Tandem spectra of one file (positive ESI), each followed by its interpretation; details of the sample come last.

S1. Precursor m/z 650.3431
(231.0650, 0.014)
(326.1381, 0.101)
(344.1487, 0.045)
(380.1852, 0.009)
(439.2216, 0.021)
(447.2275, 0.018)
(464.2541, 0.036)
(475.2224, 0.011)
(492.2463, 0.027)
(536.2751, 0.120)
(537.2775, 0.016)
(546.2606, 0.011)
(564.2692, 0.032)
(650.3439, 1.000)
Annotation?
Tentative formulas, best first: C36H48N3O8+ (96% of fragment height). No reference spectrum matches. Observed at 263 s.

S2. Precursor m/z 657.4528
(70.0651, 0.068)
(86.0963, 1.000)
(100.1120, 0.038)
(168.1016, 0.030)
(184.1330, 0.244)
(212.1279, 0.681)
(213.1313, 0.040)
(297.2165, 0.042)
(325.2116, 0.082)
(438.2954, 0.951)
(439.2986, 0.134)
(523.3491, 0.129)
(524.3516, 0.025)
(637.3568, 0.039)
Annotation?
Ion formula probably C32H61N6O8+. (p = 0.73). Observed at 263 s.
Annotated peaks: 70.0651 = C4H8N+; 86.0963 = C5H12N+; 184.1330 = C10H18NO2+; 212.1279 = C11H18NO3+; 297.2165 = C16H29N2O3+; 325.2116 = C17H29N2O4+; 438.2954 = C23H40N3O5+; 523.3491 = C27H47N4O6+

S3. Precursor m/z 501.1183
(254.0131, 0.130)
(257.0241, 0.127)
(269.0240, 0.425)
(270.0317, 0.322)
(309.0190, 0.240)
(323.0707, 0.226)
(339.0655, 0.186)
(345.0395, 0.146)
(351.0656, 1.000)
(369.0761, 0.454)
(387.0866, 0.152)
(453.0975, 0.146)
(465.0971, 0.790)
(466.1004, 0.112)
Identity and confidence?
Neutral losses: 2 H2O to 465.0971, C5H8O4 to 369.0761, C6H10O5 to 339.0655. No formula scored well. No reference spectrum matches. Observed at 264 s.

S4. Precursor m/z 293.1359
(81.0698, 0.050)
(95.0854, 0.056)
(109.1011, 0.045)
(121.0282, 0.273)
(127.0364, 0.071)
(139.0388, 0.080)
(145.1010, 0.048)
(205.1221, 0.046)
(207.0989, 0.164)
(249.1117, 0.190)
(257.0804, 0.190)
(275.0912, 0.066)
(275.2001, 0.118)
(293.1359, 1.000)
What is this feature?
By mass alone: 139.0388 C7H7O3+, 109.1011 C8H13+, 95.0854 C7H11+, 81.0698 C6H9+. No formula scored well. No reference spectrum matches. Observed at 264 s.

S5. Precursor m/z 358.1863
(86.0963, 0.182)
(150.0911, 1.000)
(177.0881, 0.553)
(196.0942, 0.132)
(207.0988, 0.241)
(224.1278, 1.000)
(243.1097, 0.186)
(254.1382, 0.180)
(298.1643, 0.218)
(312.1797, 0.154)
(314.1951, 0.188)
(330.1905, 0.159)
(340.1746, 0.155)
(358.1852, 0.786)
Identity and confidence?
Ion formula probably C17H28NO7+. (p = 0.59). Observed at 265 s.
Annotated peaks: 86.0963 = C5H12N+; 150.0911 = C9H12NO+; 224.1278 = C12H18NO3+; 243.1097 = C11H17NO5+•; 254.1382 = C13H20NO4+; 298.1643 = C15H24NO5+; 312.1797 = C16H26NO5+; 314.1951 = C16H28NO5+; 330.1905 = C16H28NO6+; 340.1746 = C17H26NO6+; 358.1852 = C17H28NO7+ (precursor)

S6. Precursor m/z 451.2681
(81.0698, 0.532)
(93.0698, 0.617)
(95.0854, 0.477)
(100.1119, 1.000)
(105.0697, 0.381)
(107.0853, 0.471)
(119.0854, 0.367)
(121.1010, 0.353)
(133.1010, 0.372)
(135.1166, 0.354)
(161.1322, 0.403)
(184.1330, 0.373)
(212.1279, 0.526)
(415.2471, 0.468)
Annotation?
Neutral losses: 2 H2O to 415.2471. By mass alone: 161.1322 C12H17+, 135.1166 C10H15+, 133.1010 C10H13+, 119.0854 C9H11+, 107.0853 C8H11+, 105.0697 C8H9+, 100.1119 C6H14N+, 95.0854 C7H11+, 93.0698 C7H9+, 81.0698 C6H9+. No formula scored well. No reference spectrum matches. Observed at 266 s.

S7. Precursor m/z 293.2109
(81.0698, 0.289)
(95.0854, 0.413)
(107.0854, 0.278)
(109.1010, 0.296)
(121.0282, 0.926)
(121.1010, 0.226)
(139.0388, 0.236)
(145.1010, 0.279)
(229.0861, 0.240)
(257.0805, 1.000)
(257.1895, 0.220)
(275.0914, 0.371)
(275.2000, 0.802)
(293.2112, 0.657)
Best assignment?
The ion is C18H29O3+. (p = 1.00). Observed at 268 s.
Annotated peaks: 81.0698 = C6H9+; 95.0854 = C7H11+; 107.0854 = C8H11+; 109.1010 = C8H13+; 121.0282 = C7H5O2+; 139.0388 = C7H7O3+; 145.1010 = C11H13+; 257.1895 = C18H25O+; 275.2000 = C18H27O2+; 293.2112 = C18H29O3+ (precursor)

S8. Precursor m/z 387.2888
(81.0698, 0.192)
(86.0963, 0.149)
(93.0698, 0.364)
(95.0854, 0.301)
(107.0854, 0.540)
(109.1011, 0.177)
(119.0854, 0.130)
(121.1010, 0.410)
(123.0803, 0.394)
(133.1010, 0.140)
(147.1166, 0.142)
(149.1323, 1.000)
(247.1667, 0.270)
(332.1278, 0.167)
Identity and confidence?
By mass alone: 149.1323 C11H17+, 147.1166 C11H15+, 133.1010 C10H13+, 123.0803 C8H11O+, 119.0854 C9H11+, 109.1011 C8H13+, 107.0854 C8H11+, 95.0854 C7H11+, 93.0698 C7H9+, 86.0963 C5H12N+, 81.0698 C6H9+. No formula scored well. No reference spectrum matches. Observed at 268 s.

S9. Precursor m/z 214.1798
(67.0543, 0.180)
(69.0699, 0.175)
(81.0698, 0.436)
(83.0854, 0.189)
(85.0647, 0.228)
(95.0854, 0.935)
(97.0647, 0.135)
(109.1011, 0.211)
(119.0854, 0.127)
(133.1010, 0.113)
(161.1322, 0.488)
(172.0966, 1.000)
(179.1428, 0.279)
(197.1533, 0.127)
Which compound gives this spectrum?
The ion is C12H24NO2+. (p = 0.99). Observed at 268 s.
Annotated peaks: 67.0543 = C5H7+; 69.0699 = C5H9+; 81.0698 = C6H9+; 83.0854 = C6H11+; 85.0647 = C5H9O+; 95.0854 = C7H11+; 97.0647 = C6H9O+; 109.1011 = C8H13+; 119.0854 = C9H11+; 133.1010 = C10H13+; 161.1322 = C12H17+; 179.1428 = C12H19O+; 197.1533 = C12H21O2+

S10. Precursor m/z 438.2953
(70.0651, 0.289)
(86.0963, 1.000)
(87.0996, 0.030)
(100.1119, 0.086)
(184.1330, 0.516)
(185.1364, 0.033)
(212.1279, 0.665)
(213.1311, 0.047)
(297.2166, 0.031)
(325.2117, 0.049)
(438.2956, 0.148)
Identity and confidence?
Likely formula C23H39N3O5 ([M+H]+, ion C23H40N3O5+). (p = 0.82). Observed at 269 s.
Annotated peaks: 70.0651 = C4H8N+; 86.0963 = C5H12N+; 100.1119 = C6H14N+; 184.1330 = C10H18NO2+; 212.1279 = C11H18NO3+; 325.2117 = C17H29N2O4+; 438.2956 = C23H40N3O5+ (precursor)

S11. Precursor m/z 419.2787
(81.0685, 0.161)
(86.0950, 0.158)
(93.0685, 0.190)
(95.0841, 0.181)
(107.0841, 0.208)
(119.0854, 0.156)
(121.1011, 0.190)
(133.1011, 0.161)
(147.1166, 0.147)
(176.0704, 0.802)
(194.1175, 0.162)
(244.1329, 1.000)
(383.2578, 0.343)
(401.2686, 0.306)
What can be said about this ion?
Neutral losses: H2O to 401.2686, 2 H2O to 383.2578. By mass alone: 147.1166 C11H15+, 133.1011 C10H13+, 119.0854 C9H11+. No formula scored well. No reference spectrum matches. Observed at 269 s.

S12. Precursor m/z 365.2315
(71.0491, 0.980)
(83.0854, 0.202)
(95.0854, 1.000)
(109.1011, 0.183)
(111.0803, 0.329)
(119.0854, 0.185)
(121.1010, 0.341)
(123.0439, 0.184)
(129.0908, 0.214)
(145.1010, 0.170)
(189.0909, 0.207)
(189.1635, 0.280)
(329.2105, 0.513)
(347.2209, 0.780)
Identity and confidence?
Ion formula probably C21H33O5+. A better scan would help confirm this. (p = 0.90). Observed at 269 s.
Annotated peaks: 71.0491 = C4H7O+; 83.0854 = C6H11+; 95.0854 = C7H11+; 109.1011 = C8H13+; 111.0803 = C7H11O+; 119.0854 = C9H11+; 123.0439 = C7H7O2+; 129.0908 = C7H13O2+; 145.1010 = C11H13+; 189.0909 = C12H13O2+; 189.1635 = C14H21+; 329.2105 = C21H29O3+; 347.2209 = C21H31O4+

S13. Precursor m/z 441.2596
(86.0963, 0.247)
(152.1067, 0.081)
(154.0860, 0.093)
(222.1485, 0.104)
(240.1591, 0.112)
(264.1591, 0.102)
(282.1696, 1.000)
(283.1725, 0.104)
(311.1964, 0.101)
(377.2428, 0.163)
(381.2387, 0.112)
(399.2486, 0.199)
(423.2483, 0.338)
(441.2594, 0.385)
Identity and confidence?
Neutral losses: H2O to 423.2483, C2H2O to 399.2486, C2H4O2 to 381.2387, CH2O2 + H2O to 377.2428. Tentative formulas, best first: C22H37N2O7+ (89% of fragment height). The first would be C22H36N2O7 as [M+H]+. If C22H37N2O7+: fragment formulas: 423.2483 C22H35N2O6+, 399.2486 C20H35N2O6+, 381.2387 C20H33N2O5+, 377.2428 C21H33N2O4+, 311.1964 C16H27N2O4+, 282.1696 C15H24NO4+, 264.1591 C15H22NO3+, 240.1591 C13H22NO3+, 222.1485 C13H20NO2+, 154.0860 C8H12NO2+, 152.1067 C9H14NO+, 86.0963 C5H12N+. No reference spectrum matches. Observed at 269 s.

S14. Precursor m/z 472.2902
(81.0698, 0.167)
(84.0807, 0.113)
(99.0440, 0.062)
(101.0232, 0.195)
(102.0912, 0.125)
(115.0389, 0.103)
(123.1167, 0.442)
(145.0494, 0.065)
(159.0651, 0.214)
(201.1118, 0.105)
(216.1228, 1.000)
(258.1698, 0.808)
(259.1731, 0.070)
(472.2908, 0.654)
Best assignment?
Ion formula probably C24H42NO8+. A better scan would help confirm this. (p = 0.77). Observed at 270 s.
Annotated peaks: 81.0698 = C6H9+; 84.0807 = C5H10N+; 99.0440 = C5H7O2+; 101.0232 = C4H5O3+; 102.0912 = C5H12NO+; 115.0389 = C5H7O3+; 123.1167 = C9H15+; 145.0494 = C6H9O4+; 159.0651 = C7H11O4+; 201.1118 = C10H17O4+; 216.1228 = C10H18NO4+; 258.1698 = C13H24NO4+; 472.2908 = C24H42NO8+ (precursor)

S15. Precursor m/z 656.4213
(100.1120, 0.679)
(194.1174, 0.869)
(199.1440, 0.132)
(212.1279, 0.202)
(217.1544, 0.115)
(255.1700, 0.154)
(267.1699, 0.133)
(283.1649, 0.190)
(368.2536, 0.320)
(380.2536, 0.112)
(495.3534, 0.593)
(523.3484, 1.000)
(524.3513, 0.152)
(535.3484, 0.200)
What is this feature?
By mass alone: 100.1120 C6H14N+. No formula scored well. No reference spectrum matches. Observed at 271 s.

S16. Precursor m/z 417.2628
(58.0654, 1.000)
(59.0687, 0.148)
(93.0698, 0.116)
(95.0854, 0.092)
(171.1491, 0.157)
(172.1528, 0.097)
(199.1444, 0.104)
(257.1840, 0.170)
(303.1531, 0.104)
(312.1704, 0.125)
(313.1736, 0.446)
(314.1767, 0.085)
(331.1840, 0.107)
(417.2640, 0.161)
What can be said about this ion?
The ion is C25H37O5+. A better scan would help confirm this. Much of the strong signal is not assigned to this ion. Observed at 273 s.

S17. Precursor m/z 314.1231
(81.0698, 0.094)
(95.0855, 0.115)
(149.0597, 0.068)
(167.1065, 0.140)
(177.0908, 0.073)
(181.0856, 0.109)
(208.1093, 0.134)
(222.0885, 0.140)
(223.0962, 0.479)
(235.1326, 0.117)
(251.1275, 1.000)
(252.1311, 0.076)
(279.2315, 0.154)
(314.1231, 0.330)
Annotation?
Ion formula probably C14H20NO7+. Another ion of the same compound would help confirm this. Observed at 273 s.

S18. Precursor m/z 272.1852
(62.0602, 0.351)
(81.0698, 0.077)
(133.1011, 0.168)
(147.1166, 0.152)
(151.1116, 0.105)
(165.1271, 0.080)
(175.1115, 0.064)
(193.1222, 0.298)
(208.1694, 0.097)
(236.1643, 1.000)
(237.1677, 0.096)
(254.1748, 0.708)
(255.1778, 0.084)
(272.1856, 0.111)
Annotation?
A weak lead: NAE 12:2;O2, C14H25NO4, [M+H]+. (p = 0.52). Observed at 274 s.
Annotated peaks: 62.0602 = C2H8NO+; 81.0698 = C6H9+; 133.1011 = C10H13+; 147.1166 = C11H15+; 151.1116 = C10H15O+; 165.1271 = C11H17O+; 175.1115 = C12H15O+; 193.1222 = C12H17O2+; 208.1694 = C13H22NO+; 236.1643 = C14H22NO2+; 254.1748 = C14H24NO3+; 272.1856 = C14H26NO4+ (precursor)

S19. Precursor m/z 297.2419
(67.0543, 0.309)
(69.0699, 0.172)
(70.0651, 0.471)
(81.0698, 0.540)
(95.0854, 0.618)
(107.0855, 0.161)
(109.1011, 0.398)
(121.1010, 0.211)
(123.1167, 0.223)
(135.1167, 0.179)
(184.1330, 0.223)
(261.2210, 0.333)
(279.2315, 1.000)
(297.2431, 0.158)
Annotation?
Neutral losses: H2O to 279.2315, 2 H2O to 261.2210. By mass alone: 135.1167 C10H15+, 123.1167 C9H15+, 109.1011 C8H13+, 107.0855 C8H11+, 95.0854 C7H11+, 81.0698 C6H9+, 70.0651 C4H8N+, 69.0699 C5H9+, 67.0543 C5H7+. No formula scored well. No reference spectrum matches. Observed at 274 s.

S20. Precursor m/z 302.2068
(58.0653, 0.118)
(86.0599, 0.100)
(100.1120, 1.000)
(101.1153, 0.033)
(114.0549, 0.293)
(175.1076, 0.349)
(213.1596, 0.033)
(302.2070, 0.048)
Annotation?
Likely formula C14H27N3O4 ([M+H]+, ion C14H28N3O4+). (p = 0.79). Observed at 274 s.
Annotated peaks: 58.0653 = C3H8N+; 86.0599 = C4H8NO+; 100.1120 = C6H14N+; 114.0549 = C5H8NO2+; 175.1076 = C7H15N2O3+; 302.2070 = C14H28N3O4+ (precursor)

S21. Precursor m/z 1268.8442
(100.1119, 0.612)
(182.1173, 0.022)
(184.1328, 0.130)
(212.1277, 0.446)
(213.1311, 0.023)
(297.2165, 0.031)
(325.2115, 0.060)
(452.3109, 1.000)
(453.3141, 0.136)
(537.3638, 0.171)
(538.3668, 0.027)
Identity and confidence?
Likely formula C31H55N5O8 ([2M+NH4]+, ion C62H114N11O16+). Another ion of the same compound would help confirm this. (p = 0.88). Observed at 275 s.
Annotated peaks: 100.1119 = C6H14N+; 184.1328 = C10H18NO2+; 212.1277 = C11H18NO3+; 325.2115 = C17H29N2O4+; 452.3109 = C24H42N3O5+

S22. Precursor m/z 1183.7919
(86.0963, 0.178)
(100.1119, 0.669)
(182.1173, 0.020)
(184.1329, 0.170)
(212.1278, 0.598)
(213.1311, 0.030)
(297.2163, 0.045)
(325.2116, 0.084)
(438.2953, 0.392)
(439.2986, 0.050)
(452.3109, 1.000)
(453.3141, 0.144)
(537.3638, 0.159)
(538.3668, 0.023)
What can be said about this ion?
By mass alone: 100.1119 C6H14N+, 86.0963 C5H12N+. No formula scored well. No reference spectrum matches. Observed at 275 s.

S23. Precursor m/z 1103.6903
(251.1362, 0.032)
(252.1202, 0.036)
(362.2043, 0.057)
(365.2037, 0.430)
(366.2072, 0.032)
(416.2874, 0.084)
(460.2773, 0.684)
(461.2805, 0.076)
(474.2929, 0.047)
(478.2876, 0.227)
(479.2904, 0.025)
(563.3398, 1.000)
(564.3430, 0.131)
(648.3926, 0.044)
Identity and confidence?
Ion formula probably C54H96N8NaO14+. (p = 0.86). Observed at 275 s.

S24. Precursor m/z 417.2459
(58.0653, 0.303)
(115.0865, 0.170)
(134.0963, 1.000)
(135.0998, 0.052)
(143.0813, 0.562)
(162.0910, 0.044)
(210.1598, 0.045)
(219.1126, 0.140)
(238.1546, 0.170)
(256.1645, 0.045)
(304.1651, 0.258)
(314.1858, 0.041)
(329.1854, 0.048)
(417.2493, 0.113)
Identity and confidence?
By mass alone: 143.0813 C6H11N2O2+, 134.0963 C9H12N+, 115.0865 C5H11N2O+, 58.0653 C3H8N+. No formula scored well. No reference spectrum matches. Observed at 276 s.

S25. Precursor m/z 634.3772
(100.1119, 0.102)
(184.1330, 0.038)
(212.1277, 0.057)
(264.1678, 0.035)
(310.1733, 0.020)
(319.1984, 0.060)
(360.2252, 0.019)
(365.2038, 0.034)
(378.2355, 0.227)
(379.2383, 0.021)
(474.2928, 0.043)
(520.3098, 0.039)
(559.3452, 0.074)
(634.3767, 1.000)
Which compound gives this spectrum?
Likely formula C30H53N5O8 ([M+Na]+, ion C30H53N5NaO8+). (p = 0.83). Observed at 277 s.
Annotated peaks: 100.1119 = C6H14N+; 184.1330 = C10H18NO2+; 212.1277 = C11H18NO3+; 264.1678 = C12H23N3NaO2+; 310.1733 = C13H25N3NaO4+; 360.2252 = C18H31N3NaO3+; 520.3098 = C24H43N5NaO6+; 559.3452 = C28H48N4NaO6+; 634.3767 = C30H53N5NaO8+ (precursor)

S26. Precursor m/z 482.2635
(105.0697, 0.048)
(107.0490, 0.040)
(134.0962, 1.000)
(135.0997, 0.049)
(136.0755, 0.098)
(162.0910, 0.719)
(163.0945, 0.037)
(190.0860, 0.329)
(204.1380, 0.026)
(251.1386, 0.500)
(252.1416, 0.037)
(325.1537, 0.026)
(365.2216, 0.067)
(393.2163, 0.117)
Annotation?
Likely formula C27H35N3O5 ([M+H]+, ion C27H36N3O5+). (p = 0.86). Observed at 279 s.
Annotated peaks: 105.0697 = C8H9+; 134.0962 = C9H12N+; 136.0755 = C8H10NO+; 162.0910 = C10H12NO+; 190.0860 = C11H12NO2+; 251.1386 = C13H19N2O3+; 365.2216 = C23H29N2O2+; 393.2163 = C24H29N2O3+

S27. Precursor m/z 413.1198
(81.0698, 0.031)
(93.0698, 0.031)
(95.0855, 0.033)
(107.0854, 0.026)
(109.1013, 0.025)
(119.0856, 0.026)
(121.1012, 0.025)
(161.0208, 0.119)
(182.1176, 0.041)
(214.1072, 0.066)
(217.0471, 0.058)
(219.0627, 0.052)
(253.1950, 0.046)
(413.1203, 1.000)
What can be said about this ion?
By mass alone: 119.0856 C9H11+, 109.1013 C8H13+, 107.0854 C8H11+, 95.0855 C7H11+, 93.0698 C7H9+, 81.0698 C6H9+. No formula scored well. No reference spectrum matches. Observed at 280 s.

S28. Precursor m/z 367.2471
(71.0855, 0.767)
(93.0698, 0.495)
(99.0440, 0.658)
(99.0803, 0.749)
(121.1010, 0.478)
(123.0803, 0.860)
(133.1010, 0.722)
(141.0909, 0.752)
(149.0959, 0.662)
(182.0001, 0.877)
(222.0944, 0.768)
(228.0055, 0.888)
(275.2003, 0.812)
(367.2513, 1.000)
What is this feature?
By mass alone: 149.0959 C10H13O+, 141.0909 C8H13O2+, 133.1010 C10H13+, 123.0803 C8H11O+, 99.0803 C6H11O+, 99.0440 C5H7O2+, 93.0698 C7H9+, 71.0855 C5H11+. No formula scored well. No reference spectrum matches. Observed at 282 s.

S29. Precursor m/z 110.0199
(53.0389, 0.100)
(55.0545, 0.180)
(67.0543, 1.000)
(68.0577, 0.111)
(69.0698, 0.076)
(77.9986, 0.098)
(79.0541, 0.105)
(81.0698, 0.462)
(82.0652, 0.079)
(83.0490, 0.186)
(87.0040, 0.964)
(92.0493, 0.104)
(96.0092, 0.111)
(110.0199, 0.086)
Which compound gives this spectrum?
No formula scored well. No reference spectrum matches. Observed at 283 s.

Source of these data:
Organism or sample type: Alternaria
Acquired on: Q Exactive
Study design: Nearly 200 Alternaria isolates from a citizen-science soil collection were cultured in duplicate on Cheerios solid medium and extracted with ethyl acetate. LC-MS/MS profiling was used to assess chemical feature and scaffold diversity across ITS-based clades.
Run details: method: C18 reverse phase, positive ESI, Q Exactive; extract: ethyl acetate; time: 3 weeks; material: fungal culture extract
Study: Chemical and Genetic Fungal Diversity
